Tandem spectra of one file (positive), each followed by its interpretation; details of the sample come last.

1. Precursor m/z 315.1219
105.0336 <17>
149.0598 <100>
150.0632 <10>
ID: Likely Diethylene glycol dibenzoate, O=C(OCCOCCOC(=O)c1ccccc1)c1ccccc1 (C18H18O5, [M+H]+). Observed at 2.3 min.
Chance of each structure for C18H18O5 [M+H]+: Diethylene glycol dibenzoate, O=C(OCCOCCOC(=O)c1ccccc1)c1ccccc1 0.84 | not listed 0.16
Fragment ions: 149.0598 C9H9O2+ | 105.0336 C7H5O+ benzoyl

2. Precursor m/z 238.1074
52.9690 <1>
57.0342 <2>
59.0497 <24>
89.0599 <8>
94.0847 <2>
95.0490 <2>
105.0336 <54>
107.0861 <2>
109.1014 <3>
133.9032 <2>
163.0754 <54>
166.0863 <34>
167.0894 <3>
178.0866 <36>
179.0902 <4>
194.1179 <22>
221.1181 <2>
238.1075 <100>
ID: Likely formula C12H15NO4 ([M+H]+, ion C12H16NO4+). Observed at 2.3 min.
Fragment ions: 238.1075 C12H16NO4+ precursor | 194.1179 C11H16NO2+ (loss of CO2) | 178.0866 C10H12NO2+ (loss of C2H4O2) | 166.0863 C9H12NO2+ (loss of C3H4O2) | 163.0754 C10H11O2+ (loss of C2H5NO2) | 109.1014 C8H13+ | 107.0861 C8H11+ | 105.0336 C7H5O+ | 95.0490 C6H7O+ | 89.0599 C4H9O2+ | 59.0497 C3H7O+

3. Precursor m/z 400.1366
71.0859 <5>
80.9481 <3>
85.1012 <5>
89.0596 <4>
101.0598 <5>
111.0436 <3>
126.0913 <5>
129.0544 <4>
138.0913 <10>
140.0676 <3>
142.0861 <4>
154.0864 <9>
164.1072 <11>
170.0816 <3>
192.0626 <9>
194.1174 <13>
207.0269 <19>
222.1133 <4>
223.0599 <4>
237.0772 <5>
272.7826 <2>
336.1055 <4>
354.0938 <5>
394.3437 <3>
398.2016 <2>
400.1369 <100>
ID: Ion formula probably C19H23NNaO7+. This ion alone may not settle the call. Observed at 2.3 min.
Fragment ions: 400.1369 C19H23NNaO7+ precursor | 354.0938 C17H17NNaO6+ (loss of C2H6O) | 336.1055 C14H19NNaO7+ (loss of C5H4) | 237.0772 C12H13O5+ | 223.0599 C11H11O5+ | 222.1133 C12H16NO3+ | 207.0269 C8H8NaO5+ | 194.1174 C11H16NO2+ | 192.0626 C8H11NNaO3+ | 170.0816 C8H12NO3+ | 164.1072 C10H14NO+ | 154.0864 C8H12NO2+ | 142.0861 C7H12NO2+ | 140.0676 C5H11NNaO2+ | 138.0913 C8H12NO+ | 129.0544 C6H9O3+ | 126.0913 C7H12NO+ | 111.0436 C6H7O2+ | 101.0598 C5H9O2+ | 89.0596 C4H9O2+ | 85.1012 C6H13+ | 71.0859 C5H11+

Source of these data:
Sample origin: Homo sapiens
Mass spectrometer: Q Exactive
Method: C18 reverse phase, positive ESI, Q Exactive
Run type: standard
Extract: ethanol-water (9:1)
